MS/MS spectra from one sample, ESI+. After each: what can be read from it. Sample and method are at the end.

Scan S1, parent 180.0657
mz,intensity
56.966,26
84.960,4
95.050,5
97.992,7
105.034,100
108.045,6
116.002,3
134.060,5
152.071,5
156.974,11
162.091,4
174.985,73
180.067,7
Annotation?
Composition C9H10NO3+; not identified further. Much of the strong signal is not assigned to this ion. It comes off at 2.4 min.

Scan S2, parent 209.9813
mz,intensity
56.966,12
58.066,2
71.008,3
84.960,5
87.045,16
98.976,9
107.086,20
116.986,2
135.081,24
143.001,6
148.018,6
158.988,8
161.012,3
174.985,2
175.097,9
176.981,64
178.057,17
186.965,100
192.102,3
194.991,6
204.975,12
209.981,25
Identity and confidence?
Likely metal adduct ion. It comes off at 3.7 min.

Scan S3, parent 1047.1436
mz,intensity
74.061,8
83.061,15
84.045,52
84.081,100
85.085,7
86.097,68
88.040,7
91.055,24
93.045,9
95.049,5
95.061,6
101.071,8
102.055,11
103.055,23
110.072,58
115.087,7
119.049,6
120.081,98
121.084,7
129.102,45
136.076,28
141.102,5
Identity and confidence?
By mass alone: 120.081 C8H10N+, 115.087 C5H11N2O+, 110.072 C5H8N3+, 103.055 C8H7+, 102.055 C4H8NO2+, 101.071 C4H9N2O+, 95.061 C5H7N2+, 95.049 C6H7O+, 93.045 C5H5N2+, 91.055 C7H7+, 88.040 C3H6NO2+, 86.097 C5H12N+, 84.081 C5H10N+, 84.045 C4H6NO+, 83.061 C4H7N2+, 74.061 C3H8NO+. Commonly read as 120.081 (phenylalanine immonium), 110.072 (histidine immonium), 91.055 (benzyl or tropylium), though other structures fit. It comes off at 4.6 min.

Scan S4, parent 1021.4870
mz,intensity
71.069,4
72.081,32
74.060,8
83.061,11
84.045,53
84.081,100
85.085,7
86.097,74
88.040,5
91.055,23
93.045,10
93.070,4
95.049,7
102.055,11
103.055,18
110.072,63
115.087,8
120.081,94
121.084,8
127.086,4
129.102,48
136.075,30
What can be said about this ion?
By mass alone: 120.081 C8H10N+, 115.087 C5H11N2O+, 110.072 C5H8N3+, 103.055 C8H7+, 102.055 C4H8NO2+, 95.049 C6H7O+, 93.045 C5H5N2+, 91.055 C7H7+, 86.097 C5H12N+, 84.081 C5H10N+, 84.045 C4H6NO+, 83.061 C4H7N2+, 74.060 C3H8NO+, 72.081 C4H10N+. Commonly read as 120.081 (phenylalanine immonium), 110.072 (histidine immonium), 91.055 (benzyl or tropylium), though other structures fit. It comes off at 4.8 min.

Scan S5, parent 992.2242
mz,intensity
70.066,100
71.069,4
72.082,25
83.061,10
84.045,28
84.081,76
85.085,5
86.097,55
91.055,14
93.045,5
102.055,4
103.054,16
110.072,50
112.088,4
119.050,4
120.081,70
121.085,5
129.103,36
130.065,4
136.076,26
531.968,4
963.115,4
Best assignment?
By mass alone: 129.103 C6H13N2O+, 120.081 C8H10N+, 110.072 C5H8N3+, 103.054 C8H7+, 93.045 C5H5N2+, 91.055 C7H7+, 86.097 C5H12N+, 84.081 C5H10N+, 84.045 C4H6NO+, 83.061 C4H7N2+, 72.082 C4H10N+, 70.066 C4H8N+. Commonly read as 120.081 (phenylalanine immonium), 110.072 (histidine immonium), 86.097 (leucine or isoleucine immonium), though other structures fit. It comes off at 4.8 min.

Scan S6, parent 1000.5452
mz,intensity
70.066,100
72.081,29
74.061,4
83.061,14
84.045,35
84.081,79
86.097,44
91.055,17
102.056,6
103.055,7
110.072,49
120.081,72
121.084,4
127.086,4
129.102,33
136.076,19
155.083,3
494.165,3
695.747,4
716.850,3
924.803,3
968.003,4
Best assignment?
By mass alone: 136.076 C8H10NO+, 120.081 C8H10N+, 110.072 C5H8N3+, 103.055 C8H7+, 102.056 C4H8NO2+, 91.055 C7H7+, 86.097 C5H12N+, 84.081 C5H10N+, 84.045 C4H6NO+, 83.061 C4H7N2+, 72.081 C4H10N+, 70.066 C4H8N+. Commonly read as 136.076 (tyrosine immonium), 120.081 (phenylalanine immonium), 110.072 (histidine immonium), though other structures fit. It comes off at 4.9 min.

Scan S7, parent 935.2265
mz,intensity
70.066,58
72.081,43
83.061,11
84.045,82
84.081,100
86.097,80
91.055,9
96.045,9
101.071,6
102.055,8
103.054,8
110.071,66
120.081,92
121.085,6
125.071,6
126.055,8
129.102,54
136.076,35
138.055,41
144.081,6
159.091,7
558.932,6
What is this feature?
By mass alone: 144.081 C10H10N+, 138.055 C7H8NO2+, 120.081 C8H10N+, 110.071 C5H8N3+, 103.054 C8H7+, 102.055 C4H8NO2+, 101.071 C4H9N2O+, 96.045 C5H6NO+, 91.055 C7H7+, 86.097 C5H12N+, 84.081 C5H10N+, 84.045 C4H6NO+, 83.061 C4H7N2+, 72.081 C4H10N+, 70.066 C4H8N+. Commonly read as 120.081 (phenylalanine immonium), 110.071 (histidine immonium), 86.097 (leucine or isoleucine immonium), though other structures fit. It comes off at 5.1 min.

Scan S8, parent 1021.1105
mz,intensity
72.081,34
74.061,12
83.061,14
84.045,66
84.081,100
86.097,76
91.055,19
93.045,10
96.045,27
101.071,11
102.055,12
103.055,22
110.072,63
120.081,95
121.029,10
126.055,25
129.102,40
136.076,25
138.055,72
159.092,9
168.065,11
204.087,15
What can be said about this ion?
By mass alone: 159.092 C10H11N2+, 136.076 C8H10NO+, 126.055 C6H8NO2+, 120.081 C8H10N+, 110.072 C5H8N3+, 103.055 C8H7+, 102.055 C4H8NO2+, 101.071 C4H9N2O+, 96.045 C5H6NO+, 93.045 C5H5N2+, 91.055 C7H7+, 86.097 C5H12N+, 84.081 C5H10N+, 84.045 C4H6NO+, 83.061 C4H7N2+, 74.061 C3H8NO+, 72.081 C4H10N+. Commonly read as 136.076 (tyrosine immonium), 120.081 (phenylalanine immonium), 110.072 (histidine immonium), though other structures fit. It comes off at 5.2 min.

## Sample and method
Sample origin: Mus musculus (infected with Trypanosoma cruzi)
Mass spectrometer: Q Exactive
Latitude and longitude as deposited: 35.19 N, 97.44 W
Method: polar C18, positive mode, Q Exactive
Health: acute Chagas disease
Treatment: benznidazole
Material: blood plasma
Extract: methanol (100%)
Study: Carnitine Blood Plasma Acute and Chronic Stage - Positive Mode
